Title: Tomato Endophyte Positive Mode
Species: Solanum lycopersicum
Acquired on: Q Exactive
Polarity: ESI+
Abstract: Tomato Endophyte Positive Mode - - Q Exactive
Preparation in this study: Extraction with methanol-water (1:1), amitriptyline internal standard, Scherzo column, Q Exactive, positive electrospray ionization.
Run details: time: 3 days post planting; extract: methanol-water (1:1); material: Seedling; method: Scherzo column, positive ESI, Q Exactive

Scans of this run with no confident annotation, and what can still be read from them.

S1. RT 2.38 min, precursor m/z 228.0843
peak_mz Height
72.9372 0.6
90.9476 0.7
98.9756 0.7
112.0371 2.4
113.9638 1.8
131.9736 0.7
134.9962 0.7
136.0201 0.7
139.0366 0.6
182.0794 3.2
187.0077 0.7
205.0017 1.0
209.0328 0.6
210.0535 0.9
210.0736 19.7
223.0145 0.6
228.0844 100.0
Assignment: C8H15NNaO5+; most likely C8H15NO5 as [M+Na]+. No structure assigned. This scan alone may not settle the call. Confidence 0.92.
Assigned peaks: 228.0844 = precursor | 210.0736 = C8H13NNaO4+ | 182.0794 = C7H13NNaO3+ | 112.0371 = C3H7NNaO2+

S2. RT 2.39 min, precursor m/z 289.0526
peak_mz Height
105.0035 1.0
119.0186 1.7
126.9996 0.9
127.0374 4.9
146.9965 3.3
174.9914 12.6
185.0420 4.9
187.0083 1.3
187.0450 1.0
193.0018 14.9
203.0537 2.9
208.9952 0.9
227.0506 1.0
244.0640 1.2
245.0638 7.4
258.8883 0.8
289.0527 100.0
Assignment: The ion is C9H14NaO9+. This scan alone may not settle the call.

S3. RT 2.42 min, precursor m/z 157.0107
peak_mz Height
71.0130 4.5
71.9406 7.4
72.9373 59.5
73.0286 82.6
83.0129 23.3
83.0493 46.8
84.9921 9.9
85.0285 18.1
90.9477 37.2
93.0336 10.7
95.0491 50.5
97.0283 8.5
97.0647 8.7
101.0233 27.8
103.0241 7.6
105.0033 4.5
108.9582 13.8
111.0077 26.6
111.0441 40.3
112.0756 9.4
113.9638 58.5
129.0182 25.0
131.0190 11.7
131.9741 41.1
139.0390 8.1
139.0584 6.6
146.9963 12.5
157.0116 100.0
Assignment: Tentative composition C4H6NaO5+. This scan alone may not settle the call. Some main peaks are unassigned, so the spectrum may be mixed.

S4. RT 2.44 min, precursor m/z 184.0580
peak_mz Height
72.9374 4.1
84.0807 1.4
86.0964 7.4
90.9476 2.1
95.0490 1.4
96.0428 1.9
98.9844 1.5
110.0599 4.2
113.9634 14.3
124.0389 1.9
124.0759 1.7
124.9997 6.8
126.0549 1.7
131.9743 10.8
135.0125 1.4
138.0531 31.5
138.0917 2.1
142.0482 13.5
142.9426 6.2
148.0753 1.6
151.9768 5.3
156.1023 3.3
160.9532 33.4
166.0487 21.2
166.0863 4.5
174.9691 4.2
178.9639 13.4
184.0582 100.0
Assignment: C6H11NNaO4+; most likely C6H11NO4 as [M+Na]+. No structure assigned.

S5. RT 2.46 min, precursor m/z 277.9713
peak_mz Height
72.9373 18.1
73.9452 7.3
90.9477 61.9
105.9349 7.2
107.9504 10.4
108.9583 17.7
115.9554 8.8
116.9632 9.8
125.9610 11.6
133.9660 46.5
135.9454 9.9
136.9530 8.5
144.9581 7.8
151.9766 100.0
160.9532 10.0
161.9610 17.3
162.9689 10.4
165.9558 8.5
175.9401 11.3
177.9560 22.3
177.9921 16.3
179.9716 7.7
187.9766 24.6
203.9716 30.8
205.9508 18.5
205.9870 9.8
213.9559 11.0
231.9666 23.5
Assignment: Likely inorganic or metal-containing ion. Confidence 0.80.

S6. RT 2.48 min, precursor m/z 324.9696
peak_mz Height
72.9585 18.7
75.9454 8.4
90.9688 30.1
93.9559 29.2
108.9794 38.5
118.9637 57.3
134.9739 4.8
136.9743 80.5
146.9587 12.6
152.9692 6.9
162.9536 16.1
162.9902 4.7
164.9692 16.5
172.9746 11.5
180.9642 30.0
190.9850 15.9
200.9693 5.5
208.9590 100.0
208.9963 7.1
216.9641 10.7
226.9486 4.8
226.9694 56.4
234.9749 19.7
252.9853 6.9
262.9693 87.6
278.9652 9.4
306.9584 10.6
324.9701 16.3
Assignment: Likely inorganic or metal-containing ion. Confidence 0.80.

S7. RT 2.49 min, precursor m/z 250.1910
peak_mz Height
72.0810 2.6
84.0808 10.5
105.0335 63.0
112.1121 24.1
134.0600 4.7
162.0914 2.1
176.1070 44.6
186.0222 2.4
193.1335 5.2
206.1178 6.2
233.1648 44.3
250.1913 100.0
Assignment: Likely N-[4-(3-aminopropylamino)butyl]benzamide, NCCCNCCCCNC(=O)c1ccccc1 (C14H23N3O, [M+H]+). Likely class: Benzene and substituted derivatives. Confidence 0.75.
Structure candidates for C14H23N3O [M+H]+, most likely first: 0.75 N-[4-(3-aminopropylamino)butyl]benzamide, NCCCNCCCCNC(=O)c1ccccc1 | 0.25 none of these
Assigned peaks: 250.1913 = precursor | 233.1648 = C14H21N2O+ | 193.1335 = C11H17N2O+ | 176.1070 = C11H14NO+ | 134.0600 = C8H8NO+ | 112.1121 = C7H14N+ | 105.0335 = C7H5O+ benzoyl | 84.0808 = C5H10N+ | 72.0810 = C4H10N+

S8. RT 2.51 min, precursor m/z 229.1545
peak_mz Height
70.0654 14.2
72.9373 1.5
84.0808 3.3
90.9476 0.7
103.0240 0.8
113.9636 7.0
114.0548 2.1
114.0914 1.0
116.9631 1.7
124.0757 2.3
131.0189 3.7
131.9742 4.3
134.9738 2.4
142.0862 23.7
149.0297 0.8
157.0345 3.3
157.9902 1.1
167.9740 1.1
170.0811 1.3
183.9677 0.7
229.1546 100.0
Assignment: Tentative composition C11H21N2O3+. Confidence 0.78.
Structure candidates, most likely first: 0.37 Tmap, CC(C(=O)N1CCCC1C(=O)[O-])[N+](C)(C)C as [M]+ | 0.03 C[N+](C)(C)CCC(=O)N1CCCC1C(=O)O as [M]+ (in silico) | 0.60 none of these
Assigned peaks: 229.1546 = precursor | 170.0811 = C8H12NO3+ | 142.0862 = C7H12NO2+ | 124.0757 = C7H10NO+ | 114.0914 = C6H12NO+ | 114.0548 = C5H8NO2+ | 84.0808 = C5H10N+ | 70.0654 = C4H8N+

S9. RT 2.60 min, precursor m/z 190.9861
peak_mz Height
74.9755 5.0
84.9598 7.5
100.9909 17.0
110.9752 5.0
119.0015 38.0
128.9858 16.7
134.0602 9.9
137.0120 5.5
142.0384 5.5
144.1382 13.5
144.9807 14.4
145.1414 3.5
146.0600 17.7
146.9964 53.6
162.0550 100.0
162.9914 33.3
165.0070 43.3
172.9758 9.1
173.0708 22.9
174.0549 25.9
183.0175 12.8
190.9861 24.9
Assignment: Probably not a sample metabolite as such: calcium adduct ion, CaC4H7O6+. This scan alone may not settle the call. Confidence 0.94.

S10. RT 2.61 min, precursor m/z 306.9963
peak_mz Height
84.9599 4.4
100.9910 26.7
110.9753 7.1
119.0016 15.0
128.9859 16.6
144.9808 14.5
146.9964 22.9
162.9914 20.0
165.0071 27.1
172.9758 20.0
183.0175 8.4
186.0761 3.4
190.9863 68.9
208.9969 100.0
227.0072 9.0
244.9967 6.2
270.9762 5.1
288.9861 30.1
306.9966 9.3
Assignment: Probably not a sample metabolite as such: calcium adduct ion, CaC8H11O10+. Confidence 0.92.

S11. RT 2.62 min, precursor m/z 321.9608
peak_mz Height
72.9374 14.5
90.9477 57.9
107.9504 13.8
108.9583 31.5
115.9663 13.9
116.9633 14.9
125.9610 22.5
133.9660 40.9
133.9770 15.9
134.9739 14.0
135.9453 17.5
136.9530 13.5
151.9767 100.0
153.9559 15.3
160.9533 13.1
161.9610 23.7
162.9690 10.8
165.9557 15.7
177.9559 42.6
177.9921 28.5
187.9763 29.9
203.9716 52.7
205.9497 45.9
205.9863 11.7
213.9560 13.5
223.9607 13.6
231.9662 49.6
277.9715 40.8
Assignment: Likely inorganic or metal-containing ion. Confidence 0.80.

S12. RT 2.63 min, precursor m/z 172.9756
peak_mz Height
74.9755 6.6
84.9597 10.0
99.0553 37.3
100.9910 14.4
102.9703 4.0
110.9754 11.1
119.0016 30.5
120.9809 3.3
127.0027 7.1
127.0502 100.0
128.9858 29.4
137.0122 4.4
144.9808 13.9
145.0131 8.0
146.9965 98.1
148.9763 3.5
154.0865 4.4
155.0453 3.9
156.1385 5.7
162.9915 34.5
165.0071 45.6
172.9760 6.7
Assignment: Probably not a sample metabolite as such: calcium adduct ion, CaC4H5O5+. Confidence 0.86.

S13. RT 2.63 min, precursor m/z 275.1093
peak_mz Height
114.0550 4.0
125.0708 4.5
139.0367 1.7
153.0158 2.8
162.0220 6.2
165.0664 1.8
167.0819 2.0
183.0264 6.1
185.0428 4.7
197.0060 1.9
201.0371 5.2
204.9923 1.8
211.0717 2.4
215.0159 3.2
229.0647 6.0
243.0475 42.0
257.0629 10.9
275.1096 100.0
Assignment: The ion is C10H20NaO7+. This scan alone may not settle the call.

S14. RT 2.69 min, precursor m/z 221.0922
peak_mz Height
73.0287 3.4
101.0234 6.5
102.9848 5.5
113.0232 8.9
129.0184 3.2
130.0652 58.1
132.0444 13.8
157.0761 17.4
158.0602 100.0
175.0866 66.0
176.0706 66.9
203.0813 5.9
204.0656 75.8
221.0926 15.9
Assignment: [M+H]+ of C11H12N2O3; best candidate, uncertain: Oxindolylalanine, NC(CC1C(=O)Nc2ccccc21)C(=O)O. Confidence 0.59.
Structure candidates for C11H12N2O3 [M+H]+, most likely first: 0.59 Oxindolylalanine, NC(CC1C(=O)Nc2ccccc21)C(=O)O | 0.04 2-amino-3-(5-hydroxy-1H-indol-4-yl)propanoic acid, NC(Cc1c(O)ccc2[nH]ccc12)C(=O)O | 0.03 3-(4-oxo-2,3-dihydro-1H-quinazolin-2-yl)propanoic acid, O=C(O)CCC1NC(=O)c2ccccc2N1 | 0.34 none of these
Assigned peaks: 221.0926 = precursor | 204.0656 = C11H10NO3+ | 203.0813 = C11H11N2O2+ | 176.0706 = C10H10NO2+ | 175.0866 = C10H11N2O+ | 158.0602 = C10H8NO+ | 157.0761 = C10H9N2+ | 132.0444 = C8H6NO+ | 130.0652 = C9H8N+ | 113.0232 = C5H5O3+ | 101.0234 = C4H5O3+

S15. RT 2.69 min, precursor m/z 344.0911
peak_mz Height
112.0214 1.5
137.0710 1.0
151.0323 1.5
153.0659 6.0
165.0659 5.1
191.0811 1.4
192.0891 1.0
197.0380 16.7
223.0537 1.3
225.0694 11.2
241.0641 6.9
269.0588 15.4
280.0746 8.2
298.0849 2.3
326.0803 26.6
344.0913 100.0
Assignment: C13H18N3O6S+; most likely C13H17N3O6S as [M+H]+. No structure assigned. Confidence 0.72.
Assigned peaks: 344.0913 = precursor | 326.0803 = C13H16N3O5S+ | 298.0849 = C12H16N3O4S+ | 280.0746 = C12H14N3O3S+ | 269.0588 = C11H13N2O4S+ | 241.0641 = C10H13N2O3S+ | 225.0694 = C10H13N2O2S+ | 223.0537 = C10H11N2O2S+ | 197.0380 = C8H9N2O2S+ | 191.0811 = C10H11N2O2+ | 165.0659 = C8H9N2O2+ | 153.0659 = C7H9N2O2+ | 151.0323 = C7H7N2S+ | 112.0214 = C5H6NS+

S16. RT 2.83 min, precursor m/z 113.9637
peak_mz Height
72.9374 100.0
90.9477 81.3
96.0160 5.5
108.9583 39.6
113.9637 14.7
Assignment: Probably not a sample metabolite as such: iron adduct ion, FeC2H4NO+. Confidence 0.97.

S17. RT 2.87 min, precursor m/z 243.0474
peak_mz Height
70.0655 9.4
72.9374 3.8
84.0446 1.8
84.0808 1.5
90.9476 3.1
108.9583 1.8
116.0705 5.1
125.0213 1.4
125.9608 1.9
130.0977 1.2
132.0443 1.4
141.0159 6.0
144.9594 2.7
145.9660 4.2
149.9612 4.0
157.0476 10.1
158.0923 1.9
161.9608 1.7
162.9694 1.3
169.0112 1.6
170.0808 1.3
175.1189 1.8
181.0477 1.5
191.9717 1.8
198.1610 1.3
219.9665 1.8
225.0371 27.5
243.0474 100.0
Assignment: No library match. No formula scored well. Mass differences fit H2O to 225.0371, C3H2O3 to 157.0476. Small ions: 84.0446 C4H6NO+.

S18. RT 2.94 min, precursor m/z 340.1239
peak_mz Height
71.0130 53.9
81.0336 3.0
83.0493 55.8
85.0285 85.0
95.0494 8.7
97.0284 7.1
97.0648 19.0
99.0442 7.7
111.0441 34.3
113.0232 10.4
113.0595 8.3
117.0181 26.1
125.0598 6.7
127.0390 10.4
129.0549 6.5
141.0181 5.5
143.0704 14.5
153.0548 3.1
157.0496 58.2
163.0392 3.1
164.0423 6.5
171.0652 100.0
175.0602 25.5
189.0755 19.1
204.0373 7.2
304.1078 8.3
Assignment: C12H22NO10+; most likely C12H18O10 as [M+NH4]+. No structure assigned. Confidence 0.76.
Structure candidates for C12H18O10 [M+NH4]+, most likely first: 0.17 Lepidimoic acid, CC1OC(O)C(OC2OC(C(=O)O)=CC(O)C2O)C(O)C1O | 0.03 CC(O)C(O)C(O)C(C=O)OC1OC(C(=O)O)=CC(O)C1O | 0.80 none of these
Assigned peaks: 189.0755 = C8H13O5+ | 175.0602 = C7H11O5+ | 171.0652 = C8H11O4+ | 157.0496 = C7H9O4+ | 143.0704 = C7H11O3+ | 141.0181 = C6H5O4+ | 129.0549 = C6H9O3+ | 127.0390 = C6H7O3+ | 125.0598 = C7H9O2+ | 117.0181 = C4H5O4+ | 113.0595 = C6H9O2+ | 113.0232 = C5H5O3+ | 111.0441 = C6H7O2+ | 99.0442 = C5H7O2+ | 97.0648 = C6H9O+ | 97.0284 = C5H5O2+ | 95.0494 = C6H7O+ | 85.0285 = C4H5O2+ | 83.0493 = C5H7O+ | 71.0130 = C3H3O2+

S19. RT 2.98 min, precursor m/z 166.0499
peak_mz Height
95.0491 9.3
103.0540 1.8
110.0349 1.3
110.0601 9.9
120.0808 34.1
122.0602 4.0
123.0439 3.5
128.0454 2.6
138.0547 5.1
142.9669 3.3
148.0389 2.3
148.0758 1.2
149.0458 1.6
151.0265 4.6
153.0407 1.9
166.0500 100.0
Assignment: C8H8NO3+; most likely C8H7NO3 as [M+H]+. No structure assigned. Confidence 0.86.
Structure candidates for C8H7NO3 [M+H]+, most likely first: 0.45 Coixol, COc1ccc2nc(O)oc2c1 | 0.11 5-methoxy-3H-1,3-benzoxazol-2-one, COc1ccc2oc(=O)[nH]c2c1 | 0.44 none of these
Assigned peaks: 166.0500 = precursor | 151.0265 = C7H5NO3+• | 148.0389 = C8H6NO2+ | 138.0547 = C7H8NO2+ | 123.0439 = C7H7O2+ | 122.0602 = C7H8NO+ | 110.0601 = C6H8NO+ | 95.0491 = C6H7O+
